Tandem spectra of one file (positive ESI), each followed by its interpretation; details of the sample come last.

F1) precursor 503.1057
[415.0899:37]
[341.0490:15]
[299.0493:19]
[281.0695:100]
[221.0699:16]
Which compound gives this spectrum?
Likely siloxane background ion. This scan alone may not settle the call. RT = 3339 s

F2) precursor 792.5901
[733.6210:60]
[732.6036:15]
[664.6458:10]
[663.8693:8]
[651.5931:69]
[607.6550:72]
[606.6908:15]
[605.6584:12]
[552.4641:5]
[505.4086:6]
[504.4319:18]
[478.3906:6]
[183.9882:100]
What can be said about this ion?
Tentative composition C46H83NO7P+. This scan alone may not settle the call. RT = 3363 s

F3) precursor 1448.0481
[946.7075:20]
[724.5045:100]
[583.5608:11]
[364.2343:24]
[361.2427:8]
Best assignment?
Tentative composition C82H149N2O14P2+. Another ion of the same compound would help confirm this. Much of the strong signal is not assigned to this ion. RT = 3334 s

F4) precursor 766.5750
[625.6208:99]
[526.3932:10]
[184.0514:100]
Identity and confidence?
Tentative composition C44H81NO7P+. This scan alone may not settle the call. RT = 3317 s

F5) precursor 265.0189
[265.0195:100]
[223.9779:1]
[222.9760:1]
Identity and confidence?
Likely inorganic or metal-containing ion. This scan alone may not settle the call. RT = 3341 s

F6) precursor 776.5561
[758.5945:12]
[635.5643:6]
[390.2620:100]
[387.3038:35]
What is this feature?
Tentative composition C45H79NO7P+. This scan alone may not settle the call. RT = 3371 s.
Annotated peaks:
- 390.2620: C23H36NO4+
- 387.3038: C29H39+

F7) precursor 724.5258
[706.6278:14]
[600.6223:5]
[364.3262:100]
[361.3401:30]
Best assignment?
Ion formula C41H75NO7P+; adduct and structure open. Class: Glycerophospholipids. This scan alone may not settle the call. RT = 3372 s

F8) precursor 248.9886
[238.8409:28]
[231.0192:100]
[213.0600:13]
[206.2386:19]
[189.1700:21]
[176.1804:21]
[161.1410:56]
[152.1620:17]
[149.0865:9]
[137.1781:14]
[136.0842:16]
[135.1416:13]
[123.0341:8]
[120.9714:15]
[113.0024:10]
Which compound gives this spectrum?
Likely inorganic or metal-containing ion. This scan alone may not settle the call. RT = 3346 s

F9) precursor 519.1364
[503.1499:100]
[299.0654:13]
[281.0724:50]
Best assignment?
Likely siloxane background ion. This scan alone may not settle the call. RT = 3342 s

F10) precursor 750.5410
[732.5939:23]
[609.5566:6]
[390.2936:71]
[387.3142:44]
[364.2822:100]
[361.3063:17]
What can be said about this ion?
Ion formula C43H77NO7P+; adduct and structure open. This scan alone may not settle the call. RT = 3356 s

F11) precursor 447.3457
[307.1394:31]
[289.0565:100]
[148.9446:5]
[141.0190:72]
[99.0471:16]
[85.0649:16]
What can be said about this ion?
Tentative composition C28H47O4+. This scan alone may not settle the call. Much of the strong signal is not assigned to this ion. RT = 3391 s

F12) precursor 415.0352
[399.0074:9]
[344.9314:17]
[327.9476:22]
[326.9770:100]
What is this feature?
Likely inorganic or metal-containing ion. RT = 3338 s

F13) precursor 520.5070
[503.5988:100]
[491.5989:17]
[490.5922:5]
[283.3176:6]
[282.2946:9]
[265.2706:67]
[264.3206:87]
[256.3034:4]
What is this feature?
Ion formula C34H66NO2+; adduct and structure open. This scan alone may not settle the call. Much of the strong signal is not assigned to this ion. RT = 3365 s

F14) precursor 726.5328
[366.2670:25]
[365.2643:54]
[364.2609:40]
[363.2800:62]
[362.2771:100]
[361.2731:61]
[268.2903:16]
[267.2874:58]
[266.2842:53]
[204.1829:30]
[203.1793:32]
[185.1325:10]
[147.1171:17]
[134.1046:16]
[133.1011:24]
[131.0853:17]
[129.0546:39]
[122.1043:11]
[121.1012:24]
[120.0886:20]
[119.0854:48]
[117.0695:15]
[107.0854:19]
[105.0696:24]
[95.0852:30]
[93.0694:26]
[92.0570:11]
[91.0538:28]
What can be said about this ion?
Tentative composition C41H75NO7P+. The selected precursor is its M+2 isotope peak. RT = 3330 s

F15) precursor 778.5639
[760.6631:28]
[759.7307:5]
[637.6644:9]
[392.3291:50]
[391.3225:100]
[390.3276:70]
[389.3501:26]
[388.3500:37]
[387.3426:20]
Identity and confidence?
Tentatively the lipid PE 40:5 (C45H80NO8P, [M+H-H2O]+). The selected precursor is its M+2 isotope peak. RT = 3377 s

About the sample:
Organism or sample type: Homo sapiens
Instrument: LTQ Orbitrap Velos
Preparation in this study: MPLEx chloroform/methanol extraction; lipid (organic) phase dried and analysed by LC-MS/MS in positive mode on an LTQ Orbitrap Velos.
Sample metadata: method: lipidomics, positive mode; treatment: MERS-CoV expressing RFP infection; time: 3 hours; material: Calu-3 2B4 cells
Study: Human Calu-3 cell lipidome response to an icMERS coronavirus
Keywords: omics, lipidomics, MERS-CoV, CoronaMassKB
